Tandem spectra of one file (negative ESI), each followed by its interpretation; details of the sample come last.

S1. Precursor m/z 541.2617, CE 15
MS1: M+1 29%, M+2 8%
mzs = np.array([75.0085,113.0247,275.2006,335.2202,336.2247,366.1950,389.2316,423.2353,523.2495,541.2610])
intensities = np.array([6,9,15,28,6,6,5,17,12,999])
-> Best ion formula, uncertain: C27H41O11-. A better scan would help confirm this. Retention time: 357 s.
Fragment ions: m/z 75.0085 C2H3O3-; m/z 113.0247 C5H5O3-; m/z 275.2006 C18H27O2-; m/z 335.2202 C20H31O4-; m/z 389.2316 C23H33O5-; m/z 423.2353 C23H35O7-; m/z 523.2495 C27H39O10- loss of H2O; m/z 541.2610 precursor

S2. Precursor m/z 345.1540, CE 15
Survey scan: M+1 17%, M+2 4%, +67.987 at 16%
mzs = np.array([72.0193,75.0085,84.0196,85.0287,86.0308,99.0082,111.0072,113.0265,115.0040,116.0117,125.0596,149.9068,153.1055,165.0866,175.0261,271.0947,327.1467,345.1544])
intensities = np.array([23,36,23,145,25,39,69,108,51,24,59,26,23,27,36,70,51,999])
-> Best ion formula, uncertain: C16H25O8-. Retention time: 312 s.
Fragment ions: m/z 75.0085 C2H3O3-; m/z 85.0287 C4H5O2-; m/z 99.0082 C4H3O3-; m/z 111.0072 C5H3O3-; m/z 115.0040 C4H3O4-; m/z 125.0596 C7H9O2-; m/z 327.1467 C16H23O7- loss of H2O; m/z 345.1544 precursor

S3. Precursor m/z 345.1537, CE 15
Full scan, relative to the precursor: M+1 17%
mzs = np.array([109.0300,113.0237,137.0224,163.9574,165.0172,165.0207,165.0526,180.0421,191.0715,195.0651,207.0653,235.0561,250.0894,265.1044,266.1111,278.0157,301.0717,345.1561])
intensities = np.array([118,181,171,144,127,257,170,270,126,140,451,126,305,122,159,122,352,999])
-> Best ion formula, uncertain: C16H25O8-. A better scan would help confirm this. Much of the strong signal is not assigned to this ion. Retention time: 320 s.

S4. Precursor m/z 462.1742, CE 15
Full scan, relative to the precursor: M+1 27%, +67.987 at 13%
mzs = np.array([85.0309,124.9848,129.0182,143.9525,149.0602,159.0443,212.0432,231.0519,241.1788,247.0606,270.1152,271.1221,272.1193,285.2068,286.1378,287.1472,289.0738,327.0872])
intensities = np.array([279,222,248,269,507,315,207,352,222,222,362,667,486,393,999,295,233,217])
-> Best ion formula, uncertain: C23H28NO9-. A better scan would help confirm this. Retention time: 366 s.
Fragment ions: m/z 129.0182 C5H5O4-; m/z 149.0602 C9H9O2-; m/z 159.0443 C10H7O2-; m/z 231.0519 C9H11O7-; m/z 247.0606 C13H11O5-; m/z 270.1152 C16H16NO3-; m/z 287.1472 C14H23O6-; m/z 289.0738 C15H13O6-; m/z 327.0872 C18H15O6-
Ranked candidates for C23H29NO9 [M-H]-: CN1CCC23c4c5ccc(O)c4OC2C(OC2OC(C(=O)O)C(O)C(O)C2O)CCC3C1C5, p=0.13; other, p=0.87

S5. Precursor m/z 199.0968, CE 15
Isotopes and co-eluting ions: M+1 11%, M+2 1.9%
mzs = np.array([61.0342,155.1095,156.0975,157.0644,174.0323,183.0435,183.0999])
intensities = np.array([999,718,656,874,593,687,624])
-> Best ion formula, uncertain: C10H15O4-. A better scan would help confirm this. Much of the strong signal is not assigned to this ion. Retention time: 355 s.

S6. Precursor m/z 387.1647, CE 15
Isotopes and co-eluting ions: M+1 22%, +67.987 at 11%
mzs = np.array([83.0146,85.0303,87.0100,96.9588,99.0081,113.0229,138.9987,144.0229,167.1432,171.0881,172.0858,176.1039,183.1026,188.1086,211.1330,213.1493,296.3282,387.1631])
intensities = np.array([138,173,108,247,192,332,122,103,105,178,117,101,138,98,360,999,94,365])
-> Best ion formula, uncertain: C18H27O9-. Retention time: 369 s.
Fragment ions: m/z 83.0146 C4H3O2-; m/z 85.0303 C4H5O2-; m/z 87.0100 C3H3O3-; m/z 99.0081 C4H3O3-; m/z 113.0229 C5H5O3-; m/z 167.1432 C11H19O-; m/z 183.1026 C10H15O3-; m/z 211.1330 C12H19O3-; m/z 213.1493 C12H21O3-; m/z 387.1631 precursor

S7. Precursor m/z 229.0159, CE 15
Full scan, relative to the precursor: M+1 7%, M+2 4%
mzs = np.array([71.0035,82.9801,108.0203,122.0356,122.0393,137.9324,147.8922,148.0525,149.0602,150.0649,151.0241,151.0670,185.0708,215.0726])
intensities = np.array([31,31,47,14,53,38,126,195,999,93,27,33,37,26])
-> C9H9O5S-; most likely C9H10O5S as [M-H]-. No structure assigned. A better scan would help confirm this. Retention time: 333 s.
Fragment ions: m/z 149.0602 C9H9O2- loss of SO3
Ranked candidates for C9H10O5S [M-H]-: [2-hydroxy-5-(prop-2-en-1-yl)phenyl]oxidanesulfonic acid, C=CCc1ccc(O)c(OS(=O)(=O)O)c1, p=0.13; 4-allylpyrocatechol sulfate, C=CCc1ccc(OS(=O)(=O)O)c(O)c1, p=0.06; other, p=0.81

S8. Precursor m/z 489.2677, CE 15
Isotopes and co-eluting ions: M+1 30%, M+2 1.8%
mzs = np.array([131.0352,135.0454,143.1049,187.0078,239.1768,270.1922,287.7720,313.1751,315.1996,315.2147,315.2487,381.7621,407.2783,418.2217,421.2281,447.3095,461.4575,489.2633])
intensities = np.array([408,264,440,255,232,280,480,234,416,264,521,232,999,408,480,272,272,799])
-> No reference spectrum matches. No formula scored well. Retention time: 452 s.

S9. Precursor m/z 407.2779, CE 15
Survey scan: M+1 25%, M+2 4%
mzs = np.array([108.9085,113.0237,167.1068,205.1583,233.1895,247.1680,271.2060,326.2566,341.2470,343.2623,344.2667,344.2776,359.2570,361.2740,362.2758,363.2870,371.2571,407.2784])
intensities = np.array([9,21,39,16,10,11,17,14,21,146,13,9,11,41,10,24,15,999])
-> Best ion formula, uncertain: C24H39O5-. Retention time: 397 s.
Fragment ions: m/z 113.0237 C5H5O3-; m/z 167.1068 C10H15O2-; m/z 205.1583 C14H21O-; m/z 233.1895 C16H25O-; m/z 247.1680 C16H23O2-; m/z 271.2060 C19H27O-; m/z 341.2470 C23H33O2- loss of CH6O3; m/z 343.2623 C23H35O2- loss of CH2O2 + H2O; m/z 359.2570 C23H35O3- loss of CH4O2; m/z 361.2740 C23H37O3- loss of CH2O2; m/z 363.2870 C23H39O3- loss of CO2; m/z 371.2571 C24H35O3- loss of 2 H2O; m/z 407.2784 precursor

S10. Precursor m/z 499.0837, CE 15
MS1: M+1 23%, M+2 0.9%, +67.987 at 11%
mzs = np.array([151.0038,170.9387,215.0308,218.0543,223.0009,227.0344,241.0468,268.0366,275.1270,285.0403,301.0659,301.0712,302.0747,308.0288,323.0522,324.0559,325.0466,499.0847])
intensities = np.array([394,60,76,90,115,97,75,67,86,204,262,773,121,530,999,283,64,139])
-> C22H20NaO12-; most likely C22H22O12 as [M+Na-2H]-. No structure assigned. This ion alone may not settle the call. Retention time: 325 s.
Fragment ions: m/z 215.0308 C10H8NaO4-; m/z 227.0344 C13H7O4-; m/z 241.0468 C12H10NaO4-; m/z 285.0403 C15H9O6-; m/z 323.0522 C16H12NaO6-; m/z 499.0847 precursor

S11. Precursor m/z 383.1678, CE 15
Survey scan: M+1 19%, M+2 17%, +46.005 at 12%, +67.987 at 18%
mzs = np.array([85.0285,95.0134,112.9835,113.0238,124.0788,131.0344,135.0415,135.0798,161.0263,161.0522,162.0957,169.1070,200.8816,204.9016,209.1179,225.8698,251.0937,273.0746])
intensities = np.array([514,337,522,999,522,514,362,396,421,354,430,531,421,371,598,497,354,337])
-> Best ion formula, uncertain: C19H27O8-. A better scan would help confirm this. Much of the strong signal is not assigned to this ion. Retention time: 338 s.

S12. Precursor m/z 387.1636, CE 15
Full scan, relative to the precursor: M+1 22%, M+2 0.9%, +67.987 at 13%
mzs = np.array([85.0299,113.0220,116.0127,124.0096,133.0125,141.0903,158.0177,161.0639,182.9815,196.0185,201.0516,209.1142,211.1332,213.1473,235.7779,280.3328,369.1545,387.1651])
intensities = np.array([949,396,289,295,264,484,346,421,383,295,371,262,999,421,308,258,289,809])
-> Best ion formula, uncertain: C18H27O9-. A better scan would help confirm this. Much of the strong signal is not assigned to this ion. Retention time: 350 s.

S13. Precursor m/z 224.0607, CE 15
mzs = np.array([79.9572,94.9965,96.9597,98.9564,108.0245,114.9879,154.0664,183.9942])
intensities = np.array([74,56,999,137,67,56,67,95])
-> Likely multiply charged ion. This ion alone may not settle the call. Retention time: 447 s.

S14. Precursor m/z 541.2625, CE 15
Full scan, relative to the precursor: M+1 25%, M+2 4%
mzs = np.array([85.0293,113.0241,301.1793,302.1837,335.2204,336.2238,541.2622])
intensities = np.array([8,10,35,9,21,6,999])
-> Best ion formula, uncertain: C27H41O11-. This ion alone may not settle the call. Retention time: 385 s.
Fragment ions: m/z 85.0293 C4H5O2-; m/z 113.0241 C5H5O3-; m/z 301.1793 C19H25O3-; m/z 335.2204 C20H31O4-; m/z 541.2622 precursor

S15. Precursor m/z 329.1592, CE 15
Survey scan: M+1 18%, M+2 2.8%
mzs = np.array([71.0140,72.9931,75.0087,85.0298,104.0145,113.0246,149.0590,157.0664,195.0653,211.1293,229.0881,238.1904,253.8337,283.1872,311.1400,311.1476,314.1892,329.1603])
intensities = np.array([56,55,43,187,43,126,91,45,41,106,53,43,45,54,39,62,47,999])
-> Best ion formula, uncertain: C16H25O7-. A better scan would help confirm this. Retention time: 408 s.

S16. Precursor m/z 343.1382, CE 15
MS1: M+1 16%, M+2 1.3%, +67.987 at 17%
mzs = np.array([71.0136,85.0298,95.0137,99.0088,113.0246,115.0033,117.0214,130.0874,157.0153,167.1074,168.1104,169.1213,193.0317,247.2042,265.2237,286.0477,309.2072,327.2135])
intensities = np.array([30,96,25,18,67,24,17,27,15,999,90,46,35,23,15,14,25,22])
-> Best ion formula, uncertain: C16H23O8-. A better scan would help confirm this. Retention time: 411 s.
Fragment ions: m/z 85.0298 C4H5O2-; m/z 113.0246 C5H5O3-; m/z 167.1074 C10H15O2-

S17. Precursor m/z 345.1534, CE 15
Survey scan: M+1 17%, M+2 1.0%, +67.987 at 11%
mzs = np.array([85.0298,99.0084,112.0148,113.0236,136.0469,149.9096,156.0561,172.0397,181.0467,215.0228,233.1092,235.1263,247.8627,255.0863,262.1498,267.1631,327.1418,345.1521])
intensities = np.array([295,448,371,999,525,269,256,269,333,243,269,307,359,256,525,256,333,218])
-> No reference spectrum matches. No formula scored well. Precursor loses H2O to 327.1418. Retention time: 335 s.

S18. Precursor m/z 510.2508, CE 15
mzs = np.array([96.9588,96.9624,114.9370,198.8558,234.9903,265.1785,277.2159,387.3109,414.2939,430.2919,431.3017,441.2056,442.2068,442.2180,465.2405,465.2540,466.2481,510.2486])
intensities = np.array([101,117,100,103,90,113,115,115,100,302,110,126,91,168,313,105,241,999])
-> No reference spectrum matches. No formula scored well. Precursor loses SO3 to 430.2919. Retention time: 453 s.

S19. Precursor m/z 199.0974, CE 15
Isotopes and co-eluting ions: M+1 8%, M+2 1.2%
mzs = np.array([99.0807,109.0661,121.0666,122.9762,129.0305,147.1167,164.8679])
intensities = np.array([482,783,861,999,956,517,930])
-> Best ion formula, uncertain: C10H15O4-. Much of the strong signal is not assigned to this ion. Retention time: 313 s.

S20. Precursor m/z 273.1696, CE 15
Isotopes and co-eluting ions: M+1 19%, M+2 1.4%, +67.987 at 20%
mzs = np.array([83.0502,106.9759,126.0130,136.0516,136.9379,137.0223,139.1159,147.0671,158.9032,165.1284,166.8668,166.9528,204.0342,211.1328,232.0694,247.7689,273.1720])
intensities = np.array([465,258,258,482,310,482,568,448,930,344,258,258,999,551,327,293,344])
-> Composition C14H25O5-; not identified further. A better scan would help confirm this. Much of the strong signal is not assigned to this ion. Retention time: 327 s.

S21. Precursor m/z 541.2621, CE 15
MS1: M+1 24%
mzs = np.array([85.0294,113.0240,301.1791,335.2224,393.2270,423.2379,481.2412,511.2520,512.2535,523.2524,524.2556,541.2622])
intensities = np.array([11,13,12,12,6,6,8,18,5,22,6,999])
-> Best ion formula, uncertain: C27H41O11-. A better scan would help confirm this. Retention time: 365 s.
Fragment ions: m/z 85.0294 C4H5O2-; m/z 113.0240 C5H5O3-; m/z 301.1791 C19H25O3-; m/z 335.2224 C20H31O4-; m/z 393.2270 C22H33O6-; m/z 423.2379 C23H35O7-; m/z 481.2412 C25H37O9- loss of C2H4O2; m/z 511.2520 C26H39O10- loss of CH2O; m/z 523.2524 C27H39O10- loss of H2O; m/z 541.2622 precursor

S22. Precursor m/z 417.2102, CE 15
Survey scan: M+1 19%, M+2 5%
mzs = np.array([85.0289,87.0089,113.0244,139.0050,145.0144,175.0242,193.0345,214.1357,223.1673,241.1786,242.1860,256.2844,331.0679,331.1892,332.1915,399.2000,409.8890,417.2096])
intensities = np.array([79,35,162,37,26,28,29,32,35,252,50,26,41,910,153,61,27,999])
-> Composition C20H33O9-; not identified further. A better scan would help confirm this. Retention time: 431 s.

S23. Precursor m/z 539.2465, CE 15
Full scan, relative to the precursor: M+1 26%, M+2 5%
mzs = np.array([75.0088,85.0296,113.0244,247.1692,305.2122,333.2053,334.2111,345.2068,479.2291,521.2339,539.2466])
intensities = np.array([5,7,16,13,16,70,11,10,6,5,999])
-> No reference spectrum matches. No formula scored well. Retention time: 389 s.

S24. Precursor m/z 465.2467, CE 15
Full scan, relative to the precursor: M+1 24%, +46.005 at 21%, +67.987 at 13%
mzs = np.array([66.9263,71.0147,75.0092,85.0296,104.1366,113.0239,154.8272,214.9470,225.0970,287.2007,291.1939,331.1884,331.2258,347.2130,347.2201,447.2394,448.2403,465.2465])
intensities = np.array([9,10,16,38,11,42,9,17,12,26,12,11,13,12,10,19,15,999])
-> Best ion formula, uncertain: C25H37O8-. A better scan would help confirm this. Retention time: 446 s.
Fragment ions: m/z 71.0147 C3H3O2-; m/z 75.0092 C2H3O3-; m/z 85.0296 C4H5O2-; m/z 113.0239 C5H5O3-; m/z 225.0970 C8H17O7-; m/z 287.2007 C19H27O2-; m/z 291.1939 C18H27O3-; m/z 331.1884 C20H27O4-; m/z 331.2258 C21H31O3-; m/z 347.2201 C21H31O4-; m/z 447.2394 C25H35O7- loss of H2O; m/z 465.2465 precursor

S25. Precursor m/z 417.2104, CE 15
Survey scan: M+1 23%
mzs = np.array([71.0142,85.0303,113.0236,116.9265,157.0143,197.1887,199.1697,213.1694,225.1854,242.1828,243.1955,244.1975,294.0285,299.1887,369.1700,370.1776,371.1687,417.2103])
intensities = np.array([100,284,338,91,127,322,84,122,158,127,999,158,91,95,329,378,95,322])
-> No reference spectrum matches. No formula scored well. Retention time: 441 s.

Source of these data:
Mass spectrometer: Waters SYNAPT G2-S
